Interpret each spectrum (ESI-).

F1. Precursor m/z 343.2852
72.9929=16 C2HO3-
75.0086=3 C2H3O3-
343.2854=100 C20H39O4- precursor
Likely formula C20H40O4 ([M-H]-, ion C20H39O4-). Likely class: Fatty Acyls.
Chance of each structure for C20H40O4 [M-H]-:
2,3-dihydroxy-3,7,11,15-tetramethylhexadecanoic acid, CC(C)CCCC(C)CCCC(C)CCCC(C)(O)C(O)C(=O)O 0.16
2,3-dihydroxyicosanoic acid, CCCCCCCCCCCCCCCCCC(O)C(O)C(=O)O 0.13
CCCCCCCCCCCCCCCCCCOOCC(=O)O (in silico) 0.05
2-(2,4-dibutyl-1-hydroxydecoxy)acetic acid, CCCCCCC(CCCC)CC(CCCC)C(O)OCC(=O)O 0.04
something else 0.62

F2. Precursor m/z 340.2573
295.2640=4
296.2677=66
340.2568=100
Composition C20H35O4-; not identified further. The selected precursor is its M+1 isotope peak.

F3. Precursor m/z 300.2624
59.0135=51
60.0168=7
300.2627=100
Likely formula C18H36O3 ([M-H]-, ion C18H35O3-). The selected precursor is its M+1 isotope peak.

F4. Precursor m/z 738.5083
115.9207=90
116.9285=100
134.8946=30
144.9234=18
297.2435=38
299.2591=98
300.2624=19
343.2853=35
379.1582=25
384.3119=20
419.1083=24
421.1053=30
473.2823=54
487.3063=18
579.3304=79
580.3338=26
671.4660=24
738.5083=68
Composition C41H73NO8P-; not identified further. This scan alone may not settle the call.

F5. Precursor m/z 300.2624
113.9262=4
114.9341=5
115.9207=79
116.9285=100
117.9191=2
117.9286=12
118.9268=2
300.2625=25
Composition C18H35O3-; not identified further. The selected precursor is its M+1 isotope peak.

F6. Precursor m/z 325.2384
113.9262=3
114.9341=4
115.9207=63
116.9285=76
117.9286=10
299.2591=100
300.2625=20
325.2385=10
Best ion formula, uncertain: C19H33O4-. Some main peaks are unassigned, so the spectrum may be mixed.

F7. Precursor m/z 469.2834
79.9573=17
96.9602=100 HO4S-
469.2844=93 C22H45O8S- precursor
Tentatively CCCCCCCCCCCCCCOCCOCCOCCOCCOS(=O)(=O)O or a related isomer (C22H46O8S, [M-H]-). Likely class: Organic sulfuric acids and derivatives.
Chance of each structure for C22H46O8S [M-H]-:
CCCCCCCCCCCCCCOCCOCCOCCOCCOS(=O)(=O)O 0.51
something else 0.49

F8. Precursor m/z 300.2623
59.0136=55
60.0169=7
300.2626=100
Likely formula C18H36O3 ([M-H]-, ion C18H35O3-). The selected precursor is its M+1 isotope peak.
